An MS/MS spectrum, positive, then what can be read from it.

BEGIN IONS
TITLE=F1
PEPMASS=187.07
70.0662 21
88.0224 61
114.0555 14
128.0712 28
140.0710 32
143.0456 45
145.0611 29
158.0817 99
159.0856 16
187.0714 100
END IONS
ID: Low-mass fragments fit 145.0611 C5H9N2O3+, 143.0456 C5H7N2O3+, 140.0710 C7H10NO2+, 128.0712 C6H10NO2+, 114.0555 C5H8NO2+. Retention 10.2 min.

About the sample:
Source: Burkholderia_sp
Mass spectrometer: Q Exactive
Preparation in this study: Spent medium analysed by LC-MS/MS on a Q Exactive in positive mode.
Material: spent medium
Method: Q Exactive, positive mode, LC-MS/MS
Treatment: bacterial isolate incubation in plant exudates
Strain: URHA0054
Dataset: Avena isolates exudates uptake
Tags: Avena, isolates, exudates, uptake
